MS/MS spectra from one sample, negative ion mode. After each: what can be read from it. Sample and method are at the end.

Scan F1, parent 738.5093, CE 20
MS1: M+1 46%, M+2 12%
strong (>30%): 279.234 [C18H31O2-]
medium (5-30%): 152.992 280.234 738.511 [precursor]
Call: Ion C41H73NO8P-, likely [M-H]- of C41H74NO8P; structure open. Observed at 209 s.

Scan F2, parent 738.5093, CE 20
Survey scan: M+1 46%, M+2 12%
strong (>30%): 279.232 [C18H31O2-]
medium (5-30%): 280.237
Call: Ion C41H73NO8P-, likely [M-H]- of C41H74NO8P; structure open. Observed at 209 s.

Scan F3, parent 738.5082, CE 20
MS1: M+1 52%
strong (>30%): 279.233 [C18H31O2-] 738.512 [precursor]
medium (5-30%): 280.236
Call: Ion C41H73NO8P-, likely [M-H]- of C41H74NO8P; structure open. Class: Glycerophospholipids. Observed at 210 s.

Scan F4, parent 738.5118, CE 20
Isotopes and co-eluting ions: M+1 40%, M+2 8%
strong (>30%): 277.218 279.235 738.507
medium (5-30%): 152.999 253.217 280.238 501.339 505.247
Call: Ion formula C41H73NO8P-; adduct and structure open. A better scan would help confirm this. Observed at 212 s.

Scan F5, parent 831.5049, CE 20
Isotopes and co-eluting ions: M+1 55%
strong (>30%): 277.220 831.503 [precursor]
medium (5-30%): 196.044 241.013 255.233 [C16H31O2-] 256.240 278.204 [C21H26-•] 391.222 553.282
weak (<5%): 554.287
Call: Ion formula C43H76O13P-; adduct and structure open. Observed at 214 s.

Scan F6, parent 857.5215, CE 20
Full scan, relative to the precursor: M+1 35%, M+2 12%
strong (>30%): 279.231 [C18H31O2-] 857.515 [precursor]
medium (5-30%): 152.998 241.015 280.235 297.034 415.232 [C21H35O8-]
weak (<5%): 223.000 [C6H8O7P-] 577.292 578.288
Call: Ion C45H78O13P-, likely [M-H]- of C45H79O13P; structure open. Class: Glycerophospholipids. Observed at 216 s.

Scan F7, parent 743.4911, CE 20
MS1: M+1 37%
strong (>30%): 255.232 [C16H31O2-] 277.218 [C18H29O2-] 743.492 [precursor]
medium (5-30%): 152.998 256.227 278.220
weak (<5%): 255.275
Call: Ion C40H72O10P-, likely [M-H]- of C40H73O10P; structure open. Class: Glycerophospholipids. A better scan would help confirm this. Observed at 218 s.

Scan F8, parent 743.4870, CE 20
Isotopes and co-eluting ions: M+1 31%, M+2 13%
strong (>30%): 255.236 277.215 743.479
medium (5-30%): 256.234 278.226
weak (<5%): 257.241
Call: Ion formula C40H72O10P-; adduct and structure open. A better scan would help confirm this. Some main peaks are unassigned, so the spectrum may be mixed. Observed at 218 s.

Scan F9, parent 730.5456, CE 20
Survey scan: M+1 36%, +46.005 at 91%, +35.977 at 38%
strong (>30%): 101.026 225.224 326.270 [C19H36NO3-] 730.542 [precursor]
medium (5-30%): 119.035 [C4H7O4-] 143.036 143.080 179.057 [C6H11O6-] 327.272 568.503
Call: Likely the lipid HexCer 34:1;O4 (C40H77NO10, [M-H]-). A better scan would help confirm this. Observed at 219 s.

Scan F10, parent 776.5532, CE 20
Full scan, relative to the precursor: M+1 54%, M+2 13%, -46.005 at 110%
strong (>30%): 731.534 [C40H75O11-]
medium (5-30%): 225.239 268.248 271.218 326.271 [C19H36NO3-] 730.539 732.581 747.505
weak (<5%): 550.506 568.521
Call: Ion formula C41H78NO12-; adduct and structure open. A better scan would help confirm this. Observed at 219 s.

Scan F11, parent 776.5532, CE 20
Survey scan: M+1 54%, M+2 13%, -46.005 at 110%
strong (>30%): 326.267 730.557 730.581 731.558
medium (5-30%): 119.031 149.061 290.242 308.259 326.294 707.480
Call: Ion formula C41H78NO12-; adduct and structure open. Observed at 219 s.

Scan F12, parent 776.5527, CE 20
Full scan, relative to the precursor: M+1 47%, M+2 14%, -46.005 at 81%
strong (>30%): 119.040 179.055 [C6H11O6-] 326.270 [C19H36NO3-] 730.544 [C40H76NO10-] 731.569
medium (5-30%): 298.275 [C18H36NO2-]
Call: Ion formula C41H78NO12-; adduct and structure open. Observed at 221 s.

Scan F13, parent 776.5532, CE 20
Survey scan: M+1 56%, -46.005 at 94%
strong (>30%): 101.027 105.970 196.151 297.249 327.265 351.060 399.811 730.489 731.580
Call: Tentative composition C41H78NO12-. Some main peaks are unassigned, so the spectrum may be mixed. Observed at 222 s.

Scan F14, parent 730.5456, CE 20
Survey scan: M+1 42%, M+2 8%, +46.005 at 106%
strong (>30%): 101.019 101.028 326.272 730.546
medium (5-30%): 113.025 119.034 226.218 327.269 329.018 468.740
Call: Tentative composition C40H76NO10-. A better scan would help confirm this. Observed at 222 s.

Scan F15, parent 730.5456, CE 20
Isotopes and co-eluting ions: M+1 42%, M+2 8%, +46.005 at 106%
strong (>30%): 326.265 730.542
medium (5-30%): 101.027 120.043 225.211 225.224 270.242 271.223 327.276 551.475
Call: Ion formula C40H76NO10-; adduct and structure open. A better scan would help confirm this. Observed at 224 s.

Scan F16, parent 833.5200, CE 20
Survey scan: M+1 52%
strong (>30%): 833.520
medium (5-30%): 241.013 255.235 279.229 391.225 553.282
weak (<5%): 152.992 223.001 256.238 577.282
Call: Ion formula C43H78O13P-; adduct and structure open. A better scan would help confirm this. Observed at 226 s.

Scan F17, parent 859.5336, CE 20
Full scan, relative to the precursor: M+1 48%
strong (>30%): 859.538 [precursor]
medium (5-30%): 153.000 241.014 279.232 [C18H31O2-] 281.242 282.248 297.036 [C9H14O9P-] 579.296 [C27H48O11P-] 842.543
weak (<5%): 280.222
Call: Ion formula C45H80O13P-; adduct and structure open. Class: Glycerophospholipids. Observed at 226 s.

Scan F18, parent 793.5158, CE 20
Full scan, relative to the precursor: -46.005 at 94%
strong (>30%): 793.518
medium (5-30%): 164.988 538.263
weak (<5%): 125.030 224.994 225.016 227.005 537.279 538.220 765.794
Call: Ion formula C41H77O12S-; adduct and structure open. A better scan would help confirm this. Observed at 230 s.

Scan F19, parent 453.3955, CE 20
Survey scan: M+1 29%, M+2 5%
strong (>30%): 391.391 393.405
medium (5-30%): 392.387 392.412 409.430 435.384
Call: Ion formula C28H53O4-; adduct and structure open. A better scan would help confirm this. Observed at 230 s.

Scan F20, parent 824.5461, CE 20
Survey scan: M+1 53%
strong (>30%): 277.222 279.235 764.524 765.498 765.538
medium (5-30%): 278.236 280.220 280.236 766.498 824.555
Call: Ion formula C45H79NO10P-; adduct and structure open. Observed at 231 s.

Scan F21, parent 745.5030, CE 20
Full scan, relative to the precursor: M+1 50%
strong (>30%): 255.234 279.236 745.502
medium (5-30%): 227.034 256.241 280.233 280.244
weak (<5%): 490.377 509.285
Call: Ion formula C40H74O10P-; adduct and structure open. Observed at 233 s.

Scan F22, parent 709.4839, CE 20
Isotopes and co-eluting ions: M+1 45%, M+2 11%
strong (>30%): 279.233 [C18H31O2-]
medium (5-30%): 280.237 281.243
Call: Ion C40H70O8P-, likely [M-H]- of C40H71O8P; structure open. A better scan would help confirm this. Observed at 234 s.
Candidates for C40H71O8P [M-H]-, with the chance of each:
CCC=CCC=CCC=CCCCCCCCC(=O)OC(COC(=O)CCCCCCCC=CCCCCCCCC)COP(=O)(O)OC, p=39%
other, p=61%

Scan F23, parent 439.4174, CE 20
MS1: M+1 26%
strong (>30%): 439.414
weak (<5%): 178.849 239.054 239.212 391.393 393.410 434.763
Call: Tentative composition C28H55O3-. Observed at 237 s.

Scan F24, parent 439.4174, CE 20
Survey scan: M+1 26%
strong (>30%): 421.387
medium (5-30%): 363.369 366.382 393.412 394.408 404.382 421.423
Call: Precursor loses H2O + NH3 to 404.382, CH2O2 to 393.412. Observed at 238 s.

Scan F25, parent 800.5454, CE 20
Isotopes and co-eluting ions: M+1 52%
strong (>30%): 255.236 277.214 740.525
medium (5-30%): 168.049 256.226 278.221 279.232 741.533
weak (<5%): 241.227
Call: Ion formula C43H79NO10P-; adduct and structure open. A better scan would help confirm this. Some main peaks are unassigned, so the spectrum may be mixed. Observed at 238 s.

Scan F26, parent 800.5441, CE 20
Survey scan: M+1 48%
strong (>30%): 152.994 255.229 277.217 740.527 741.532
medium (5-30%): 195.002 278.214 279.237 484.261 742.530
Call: Ion formula C43H79NO10P-; adduct and structure open. Observed at 239 s.

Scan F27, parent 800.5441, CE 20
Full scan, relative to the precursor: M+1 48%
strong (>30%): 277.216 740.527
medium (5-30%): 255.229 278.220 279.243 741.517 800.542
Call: Ion C43H79NO10P-, likely [M+HCOO]- of C42H78NO8P; structure open. Observed at 240 s.

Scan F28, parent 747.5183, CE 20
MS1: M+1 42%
strong (>30%): 255.231 [C16H31O2-] 281.244 747.520 [precursor]
medium (5-30%): 152.998 255.314 256.242 282.254
Call: Ion C40H76O10P-, likely [M-H]- of C40H77O10P; structure open. A better scan would help confirm this. Observed at 244 s.

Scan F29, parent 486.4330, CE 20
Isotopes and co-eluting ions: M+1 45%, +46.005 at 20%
strong (>30%): 486.431 [precursor]
medium (5-30%): 366.376 [C24H48NO-] 367.377
weak (<5%): 106.041 298.160 345.245 368.378
Call: [M-H]- of C32H57NO2; a weak lead is N-Tetracosanoyltyramine, CCCCCCCCCCCCCCCCCCCCCCCC(=O)NCCc1ccc(O)cc1 or something close to it. A better scan would help confirm this. Observed at 245 s.
Candidates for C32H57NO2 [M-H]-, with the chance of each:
N-Tetracosanoyltyramine, CCCCCCCCCCCCCCCCCCCCCCCC(=O)NCCc1ccc(O)cc1, p=23%
other, p=77%

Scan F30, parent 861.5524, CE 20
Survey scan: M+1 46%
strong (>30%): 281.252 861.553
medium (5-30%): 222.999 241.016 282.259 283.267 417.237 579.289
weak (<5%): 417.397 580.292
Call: Ion formula C45H82O13P-; adduct and structure open. A better scan would help confirm this. Observed at 246 s.

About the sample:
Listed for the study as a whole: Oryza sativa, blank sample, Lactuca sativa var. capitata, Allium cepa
Acquired on: Waters Xevo G2 Q-Tof
Sample metadata: organism: Glehnia littoralis; tissue: flower bud, flower
Dataset: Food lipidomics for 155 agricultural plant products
